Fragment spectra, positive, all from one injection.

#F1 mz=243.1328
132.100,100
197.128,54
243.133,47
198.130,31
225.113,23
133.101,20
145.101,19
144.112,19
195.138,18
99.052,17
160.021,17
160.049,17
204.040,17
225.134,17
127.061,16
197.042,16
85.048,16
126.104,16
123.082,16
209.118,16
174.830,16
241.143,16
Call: Likely formula C11H18N2O4 ([M+H]+, ion C11H19N2O4+). Much of the strong signal is not assigned to this ion. Elutes at 2.5 min.

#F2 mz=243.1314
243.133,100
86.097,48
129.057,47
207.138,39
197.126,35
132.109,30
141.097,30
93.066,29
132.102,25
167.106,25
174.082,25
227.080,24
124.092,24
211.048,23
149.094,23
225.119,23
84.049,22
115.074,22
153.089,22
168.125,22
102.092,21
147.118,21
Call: Composition C11H19N2O4+; not identified further. This scan alone may not settle the call. Elutes at 2.4 min.

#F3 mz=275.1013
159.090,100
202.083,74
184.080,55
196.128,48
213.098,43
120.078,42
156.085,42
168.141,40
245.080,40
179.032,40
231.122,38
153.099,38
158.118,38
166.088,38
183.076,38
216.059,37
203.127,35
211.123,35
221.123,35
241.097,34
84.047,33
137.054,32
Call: Best ion formula, uncertain: C14H15N2O4+. This scan alone may not settle the call. Much of the strong signal is not assigned to this ion. Elutes at 2.6 min.

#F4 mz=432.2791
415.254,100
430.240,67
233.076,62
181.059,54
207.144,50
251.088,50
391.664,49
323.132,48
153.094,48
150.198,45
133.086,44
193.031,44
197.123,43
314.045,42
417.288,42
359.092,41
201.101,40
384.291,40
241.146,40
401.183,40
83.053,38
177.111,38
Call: Composition C18H42NO10+; not identified further. This scan alone may not settle the call. Much of the strong signal is not assigned to this ion. Elutes at 2.5 min.

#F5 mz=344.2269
327.201,100 [C14H31O8+ (NH3 lost)]
133.085,33 [C6H13O3+]
344.228,22 [C14H34NO8+ (precursor)]
89.061,20
177.111,12 [C8H17O4+ (C6H17NO4 lost)]
328.202,12
185.082,10 [C9H13O4+ (C5H21NO4 lost)]
214.116,10
221.139,8
239.147,8 [C10H23O6+ (C4H11NO2 lost)]
329.195,7
134.089,6
211.079,5
260.902,5
237.039,5
244.084,5
118.092,5
127.086,5
196.136,5
151.096,5 [C6H15O4+ (C8H19NO4 lost)]
159.107,5
215.106,5
Call: Best ion formula, uncertain: C14H34NO8+. This ion alone may not settle the call. Elutes at 2.4 min.

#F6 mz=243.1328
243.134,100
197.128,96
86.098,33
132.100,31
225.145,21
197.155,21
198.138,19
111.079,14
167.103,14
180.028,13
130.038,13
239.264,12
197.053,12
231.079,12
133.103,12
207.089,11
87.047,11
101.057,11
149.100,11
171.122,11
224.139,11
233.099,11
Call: Likely formula C11H18N2O4 ([M+H]+, ion C11H19N2O4+). Elutes at 2.5 min.

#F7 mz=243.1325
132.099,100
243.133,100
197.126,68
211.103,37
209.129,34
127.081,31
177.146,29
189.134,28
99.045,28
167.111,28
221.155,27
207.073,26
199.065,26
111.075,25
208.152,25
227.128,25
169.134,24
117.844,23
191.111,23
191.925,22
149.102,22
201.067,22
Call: Composition C11H19N2O4+; not identified further. This scan alone may not settle the call. Much of the strong signal is not assigned to this ion. Elutes at 2.5 min.

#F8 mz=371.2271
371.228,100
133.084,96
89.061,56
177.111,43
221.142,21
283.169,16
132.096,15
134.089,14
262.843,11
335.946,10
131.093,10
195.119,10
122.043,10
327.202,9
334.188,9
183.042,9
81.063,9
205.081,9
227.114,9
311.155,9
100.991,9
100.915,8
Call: Composition C16H35O9+; not identified further. Elutes at 2.6 min.

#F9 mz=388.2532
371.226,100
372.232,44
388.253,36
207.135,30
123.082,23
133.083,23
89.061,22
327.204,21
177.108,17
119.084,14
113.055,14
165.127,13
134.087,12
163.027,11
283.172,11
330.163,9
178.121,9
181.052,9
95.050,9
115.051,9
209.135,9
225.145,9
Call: Best ion formula, uncertain: C16H38NO9+. This scan alone may not settle the call. Elutes at 2.6 min.

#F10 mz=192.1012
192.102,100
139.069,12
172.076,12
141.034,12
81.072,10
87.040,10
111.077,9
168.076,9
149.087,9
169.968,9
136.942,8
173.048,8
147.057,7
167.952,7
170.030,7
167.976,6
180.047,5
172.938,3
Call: Best ion formula, uncertain: C11H14NO2+. This scan alone may not settle the call. Elutes at 2.5 min.

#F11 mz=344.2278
327.200,100 [C14H31O8+ (NH3 lost)]
133.085,27 [C6H13O3+]
328.208,15
89.059,11 [C4H9O2+]
105.037,11
239.150,10 [C13H21NO3+•]
344.225,10 [C14H34NO8+ (precursor)]
163.076,9
342.187,9
209.084,9
329.205,9
214.119,8
177.110,8
283.175,8 [C12H27O7+ (C2H7NO lost)]
90.063,7
283.189,6
98.979,6
313.200,6
284.228,6
215.037,6
165.092,6
209.063,6
Call: [M+NH4]+ of C14H30O8, probably heptaethylene glycol, OCCOCCOCCOCCOCCOCCOCCO. This scan alone may not settle the call. Elutes at 2.4 min.
Chance of each structure for C14H30O8 [M+NH4]+: heptaethylene glycol, OCCOCCOCCOCCOCCOCCOCCO 84%; not listed 16%

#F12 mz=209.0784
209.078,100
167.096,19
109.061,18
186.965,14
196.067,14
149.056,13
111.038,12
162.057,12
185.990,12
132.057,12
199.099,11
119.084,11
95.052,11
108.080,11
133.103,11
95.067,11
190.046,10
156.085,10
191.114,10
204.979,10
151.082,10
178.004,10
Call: Composition C9H14NaO4+; not identified further. This ion alone may not settle the call. Much of the strong signal is not assigned to this ion. Elutes at 2.6 min.

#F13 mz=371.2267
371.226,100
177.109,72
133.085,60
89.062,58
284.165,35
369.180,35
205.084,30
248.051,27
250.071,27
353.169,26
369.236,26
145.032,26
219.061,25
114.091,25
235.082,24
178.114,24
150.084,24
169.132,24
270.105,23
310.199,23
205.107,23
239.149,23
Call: Composition C16H35O9+; not identified further. This scan alone may not settle the call. Much of the strong signal is not assigned to this ion. Elutes at 2.5 min.

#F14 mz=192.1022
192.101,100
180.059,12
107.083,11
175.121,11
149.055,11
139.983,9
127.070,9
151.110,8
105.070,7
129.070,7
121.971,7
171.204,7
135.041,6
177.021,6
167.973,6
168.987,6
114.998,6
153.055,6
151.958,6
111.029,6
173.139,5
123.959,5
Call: Best ion formula, uncertain: C11H14NO2+. This scan alone may not settle the call. Elutes at 2.5 min.

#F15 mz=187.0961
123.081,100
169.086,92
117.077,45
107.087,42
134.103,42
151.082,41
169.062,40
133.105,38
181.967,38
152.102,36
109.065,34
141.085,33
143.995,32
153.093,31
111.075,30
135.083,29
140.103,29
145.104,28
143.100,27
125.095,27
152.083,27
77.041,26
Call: Mass differences fit H2O to 169.086, CH2O2 + H2O to 123.081. Small ions: 123.081 C8H11O+. Formula: undetermined. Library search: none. Elutes at 2.6 min.

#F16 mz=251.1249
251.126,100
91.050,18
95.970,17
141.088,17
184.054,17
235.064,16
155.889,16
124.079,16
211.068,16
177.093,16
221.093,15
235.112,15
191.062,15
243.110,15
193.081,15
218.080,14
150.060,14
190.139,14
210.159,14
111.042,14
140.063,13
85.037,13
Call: Best ion formula, uncertain: C12H20NaO4+. Much of the strong signal is not assigned to this ion. Elutes at 2.4 min.

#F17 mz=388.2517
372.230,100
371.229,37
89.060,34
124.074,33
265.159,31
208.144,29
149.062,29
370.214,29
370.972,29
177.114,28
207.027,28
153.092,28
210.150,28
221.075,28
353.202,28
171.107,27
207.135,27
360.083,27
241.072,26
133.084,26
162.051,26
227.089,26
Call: Best ion formula, uncertain: C16H38NO9+. This scan alone may not settle the call. Much of the strong signal is not assigned to this ion. Elutes at 2.4 min.

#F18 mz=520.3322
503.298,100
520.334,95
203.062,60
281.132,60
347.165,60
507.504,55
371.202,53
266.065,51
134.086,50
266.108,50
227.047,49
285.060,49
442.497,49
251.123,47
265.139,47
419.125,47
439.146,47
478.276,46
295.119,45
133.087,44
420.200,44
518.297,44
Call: Best ion formula, uncertain: C22H50NO12+. This scan alone may not settle the call. Much of the strong signal is not assigned to this ion. Elutes at 2.5 min.

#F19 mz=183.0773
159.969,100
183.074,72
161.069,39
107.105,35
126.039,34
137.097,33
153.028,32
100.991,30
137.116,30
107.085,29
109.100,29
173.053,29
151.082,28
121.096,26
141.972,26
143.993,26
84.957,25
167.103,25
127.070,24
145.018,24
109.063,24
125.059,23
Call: Small ions: 121.096 C4H13N2O2+, 107.085 C8H11+. Formula: undetermined. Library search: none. Elutes at 2.4 min.

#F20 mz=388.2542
371.229,100 [C16H35O9+ (NH3 lost)]
133.087,33
388.252,25 [C16H38NO9+ (precursor)]
177.112,24 [C8H17O4+]
372.233,18
207.137,15 [C13H19O2+ (C3H19NO7 lost)]
89.058,13 [C4H9O2+]
373.234,6
178.113,5
149.093,5
265.159,5
208.138,4
Call: Best ion formula, uncertain: C16H38NO9+. This spectrum alone may not be enough to confirm it. Elutes at 2.6 min.
Chance of each structure for C16H34O9 [M+NH4]+: Octaethylene glycol, OCCOCCOCCOCCOCCOCCOCCOCCO 29%; not listed 71%

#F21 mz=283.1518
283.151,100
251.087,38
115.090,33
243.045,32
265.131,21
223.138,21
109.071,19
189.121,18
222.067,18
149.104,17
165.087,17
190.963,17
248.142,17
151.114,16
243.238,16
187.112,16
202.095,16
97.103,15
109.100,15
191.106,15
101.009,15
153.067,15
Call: Best ion formula, uncertain: C15H23O5+. This scan alone may not settle the call. Much of the strong signal is not assigned to this ion. Elutes at 2.6 min.

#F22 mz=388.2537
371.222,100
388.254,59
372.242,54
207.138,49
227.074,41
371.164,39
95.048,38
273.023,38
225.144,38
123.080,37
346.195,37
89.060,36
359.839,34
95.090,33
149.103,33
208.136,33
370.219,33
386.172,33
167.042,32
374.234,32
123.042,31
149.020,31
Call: Composition C16H38NO9+; not identified further. This scan alone may not settle the call. Much of the strong signal is not assigned to this ion. Elutes at 2.5 min.

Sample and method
Sample origin: Homo sapiens
Acquired on: maXis
Material: skin swab, thumb
Method: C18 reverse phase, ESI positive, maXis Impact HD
Clinical group: healthy
Extract: ethanol-water (1:1)
Project: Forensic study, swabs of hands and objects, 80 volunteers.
